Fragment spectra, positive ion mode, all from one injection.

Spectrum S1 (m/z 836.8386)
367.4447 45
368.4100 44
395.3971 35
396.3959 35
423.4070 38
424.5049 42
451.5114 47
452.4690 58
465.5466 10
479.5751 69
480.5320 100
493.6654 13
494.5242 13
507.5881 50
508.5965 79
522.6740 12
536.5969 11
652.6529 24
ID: Tentative composition C54H110NO4+. This scan alone may not settle the call. Eluted at 74.7 min.

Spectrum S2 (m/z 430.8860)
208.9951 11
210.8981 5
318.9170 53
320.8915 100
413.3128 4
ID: Reads as inorganic or metal-containing ion. (p = 0.65). Eluted at 74.7 min.

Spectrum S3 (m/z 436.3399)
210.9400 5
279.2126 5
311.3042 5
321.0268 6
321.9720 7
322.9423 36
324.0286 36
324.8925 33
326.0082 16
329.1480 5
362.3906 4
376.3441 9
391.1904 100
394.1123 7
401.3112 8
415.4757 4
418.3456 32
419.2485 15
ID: Tentative composition C26H46NO4+. Much of the strong signal is not assigned to this ion. Eluted at 74.7 min.

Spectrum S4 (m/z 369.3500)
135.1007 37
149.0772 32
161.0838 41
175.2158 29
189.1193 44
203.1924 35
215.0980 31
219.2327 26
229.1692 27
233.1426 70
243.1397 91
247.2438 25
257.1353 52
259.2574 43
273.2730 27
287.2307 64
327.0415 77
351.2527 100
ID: The ion is C27H45+. This scan alone may not settle the call. Much of the strong signal is not assigned to this ion. Eluted at 74.9 min.

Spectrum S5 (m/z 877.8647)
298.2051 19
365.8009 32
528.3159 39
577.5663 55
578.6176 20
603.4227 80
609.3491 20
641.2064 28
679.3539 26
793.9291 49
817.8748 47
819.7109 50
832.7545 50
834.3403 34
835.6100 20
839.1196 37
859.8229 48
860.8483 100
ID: Tentative composition C56H113N2O4+. Another ion of the same compound would help confirm this. Eluted at 74.9 min.

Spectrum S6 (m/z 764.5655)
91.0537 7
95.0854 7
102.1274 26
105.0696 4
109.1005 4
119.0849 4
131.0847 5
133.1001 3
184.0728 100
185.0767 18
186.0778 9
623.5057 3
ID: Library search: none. No formula scored well. Fragments with one fitting formula: 102.1274 C6H16N+, 95.0854 C7H11+, 91.0537 C7H7+. Eluted at 74.9 min.

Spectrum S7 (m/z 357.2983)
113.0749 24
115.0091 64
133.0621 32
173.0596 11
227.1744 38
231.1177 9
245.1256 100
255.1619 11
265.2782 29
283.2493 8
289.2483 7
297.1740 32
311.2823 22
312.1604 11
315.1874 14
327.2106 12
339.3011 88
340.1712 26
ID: The ion is C21H41O4+. This scan alone may not settle the call. Much of the strong signal is not assigned to this ion. Eluted at 74.9 min.

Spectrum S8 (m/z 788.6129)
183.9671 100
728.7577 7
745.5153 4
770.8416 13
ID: Tentative composition C44H87NO8P+. This scan alone may not settle the call. Eluted at 75.0 min.

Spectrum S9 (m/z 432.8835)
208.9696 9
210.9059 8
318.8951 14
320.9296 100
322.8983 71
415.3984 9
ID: Reads as inorganic or metal-containing ion. (p = 0.80). Eluted at 75.0 min.

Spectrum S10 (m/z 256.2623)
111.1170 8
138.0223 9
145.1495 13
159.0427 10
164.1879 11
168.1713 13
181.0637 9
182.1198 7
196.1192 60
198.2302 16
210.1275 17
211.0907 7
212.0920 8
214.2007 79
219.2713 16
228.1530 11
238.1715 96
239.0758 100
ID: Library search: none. No formula scored well. Fragments with one fitting formula: 111.1170 C8H15+. Eluted at 75.2 min.

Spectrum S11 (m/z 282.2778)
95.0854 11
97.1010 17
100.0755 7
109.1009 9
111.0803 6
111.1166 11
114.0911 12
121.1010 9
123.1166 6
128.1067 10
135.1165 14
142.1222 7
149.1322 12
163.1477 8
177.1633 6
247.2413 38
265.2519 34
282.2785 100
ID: A weak lead: FA 18:1 amide, C18H35NO, [M+H]+. (p = 0.53). Eluted at 75.2 min.
Assigned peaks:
  95.0854: C7H11+
  97.1010: C7H13+
  100.0755: C5H10NO+
  109.1009: C8H13+
  111.0803: C7H11O+
  111.1166: C8H15+
  114.0911: C6H12NO+
  121.1010: C9H13+
  123.1166: C9H15+
  128.1067: C7H14NO+
  135.1165: C10H15+
  142.1222: C8H16NO+
  149.1322: C11H17+
  247.2413: C18H31+
  265.2519: C18H33O+
  282.2785: C18H36NO+ (precursor)

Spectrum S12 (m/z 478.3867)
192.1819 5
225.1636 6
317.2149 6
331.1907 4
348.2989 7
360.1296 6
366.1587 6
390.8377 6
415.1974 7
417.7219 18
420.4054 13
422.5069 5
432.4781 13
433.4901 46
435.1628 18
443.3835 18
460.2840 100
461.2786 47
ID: Tentative composition C29H52NO4+. This scan alone may not settle the call. Much of the strong signal is not assigned to this ion. Eluted at 75.3 min.

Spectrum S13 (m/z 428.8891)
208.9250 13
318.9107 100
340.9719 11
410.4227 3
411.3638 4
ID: Reads as inorganic or metal-containing ion. (p = 0.80). Eluted at 75.3 min.

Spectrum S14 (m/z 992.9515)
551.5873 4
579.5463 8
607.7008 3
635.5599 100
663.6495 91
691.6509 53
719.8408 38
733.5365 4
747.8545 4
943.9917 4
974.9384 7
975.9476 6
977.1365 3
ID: Tentative composition C63H126NO6+. Eluted at 75.3 min.

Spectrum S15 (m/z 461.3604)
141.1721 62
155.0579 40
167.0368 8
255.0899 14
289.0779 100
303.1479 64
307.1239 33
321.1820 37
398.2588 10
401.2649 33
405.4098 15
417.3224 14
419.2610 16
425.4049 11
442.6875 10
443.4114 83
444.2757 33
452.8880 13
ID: Tentative composition C29H49O4+. This scan alone may not settle the call. Much of the strong signal is not assigned to this ion. Eluted at 75.4 min.

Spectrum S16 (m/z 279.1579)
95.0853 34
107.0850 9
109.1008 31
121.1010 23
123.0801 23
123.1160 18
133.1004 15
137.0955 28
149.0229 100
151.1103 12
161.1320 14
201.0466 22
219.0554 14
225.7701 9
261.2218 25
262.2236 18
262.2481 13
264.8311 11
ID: Ion C16H23O4+, likely [M+H]+ of C16H22O4; structure open. Class: Benzene and substituted derivatives. (p = 0.87). Eluted at 75.5 min.
Ranked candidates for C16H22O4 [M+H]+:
  Dibutyl phthalate, CCCCOC(=O)c1ccccc1C(=O)OCCCC, p=9%
  Octyl hydrogen phthalate, CCCCCCCCOC(=O)c1ccccc1C(=O)O, p=3%
  something else, p=88%
Assigned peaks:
  95.0853: C7H11+
  107.0850: C8H11+
  109.1008: C8H13+
  121.1010: C9H13+
  123.0801: C8H11O+
  123.1160: C9H15+
  133.1004: C10H13+
  137.0955: C9H13O+
  149.0229: C8H5O3+
  161.1320: C12H17+

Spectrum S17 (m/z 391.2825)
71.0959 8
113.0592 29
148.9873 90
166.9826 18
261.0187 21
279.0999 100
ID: Ion C24H39O4+, likely [M+H]+ of C24H38O4; structure open. Much of the strong signal is not assigned to this ion. Eluted at 75.5 min.

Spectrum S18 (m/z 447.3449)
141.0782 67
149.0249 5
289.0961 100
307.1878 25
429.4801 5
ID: Tentative composition C28H47O4+. This scan alone may not settle the call. Much of the strong signal is not assigned to this ion. Eluted at 75.5 min.

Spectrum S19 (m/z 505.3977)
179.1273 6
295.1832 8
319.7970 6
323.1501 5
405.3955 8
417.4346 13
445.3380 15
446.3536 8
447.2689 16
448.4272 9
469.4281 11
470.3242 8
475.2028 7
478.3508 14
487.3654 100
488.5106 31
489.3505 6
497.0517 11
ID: Tentative composition C30H53N2O4+. Eluted at 75.6 min.

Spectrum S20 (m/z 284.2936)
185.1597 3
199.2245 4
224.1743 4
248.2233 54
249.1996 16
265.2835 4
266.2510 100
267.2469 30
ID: Tentative composition C18H38NO+. Much of the strong signal is not assigned to this ion. Eluted at 75.6 min.

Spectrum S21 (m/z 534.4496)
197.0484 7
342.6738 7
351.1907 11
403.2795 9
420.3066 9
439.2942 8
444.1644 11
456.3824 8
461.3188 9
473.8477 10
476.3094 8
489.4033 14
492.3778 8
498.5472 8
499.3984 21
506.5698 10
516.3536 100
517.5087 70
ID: Tentative composition C33H60NO4+. Much of the strong signal is not assigned to this ion. Eluted at 75.7 min.

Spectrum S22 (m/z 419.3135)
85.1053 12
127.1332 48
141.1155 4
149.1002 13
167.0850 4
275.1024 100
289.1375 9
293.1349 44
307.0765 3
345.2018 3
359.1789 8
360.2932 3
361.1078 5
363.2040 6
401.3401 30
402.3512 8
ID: Tentative composition C26H43O4+. Much of the strong signal is not assigned to this ion. Eluted at 75.7 min.

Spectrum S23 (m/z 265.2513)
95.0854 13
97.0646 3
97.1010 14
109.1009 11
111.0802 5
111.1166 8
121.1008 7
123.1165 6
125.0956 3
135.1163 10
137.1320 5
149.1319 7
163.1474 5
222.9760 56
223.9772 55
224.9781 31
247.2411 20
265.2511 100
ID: The ion is C18H33O+. Eluted at 75.7 min.

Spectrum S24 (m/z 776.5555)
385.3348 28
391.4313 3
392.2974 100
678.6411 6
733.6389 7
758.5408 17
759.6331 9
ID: Tentative composition C45H79NO7P+. Eluted at 75.7 min.

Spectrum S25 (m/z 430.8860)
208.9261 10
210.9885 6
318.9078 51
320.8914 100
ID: Reads as inorganic or metal-containing ion. (p = 0.65). Eluted at 75.9 min.

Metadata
Species: Mus musculus
Mass spectrometer: LTQ Orbitrap Velos
Sample metadata: material: brain cortex; time: 4 days; strain: C57BL/6J; method: LC-MS/MS lipidomics, positive mode, C18 150 mm; treatment: wild-type West Nile virus; extract: MPLEx chloroform/methanol, lipid phase
Study: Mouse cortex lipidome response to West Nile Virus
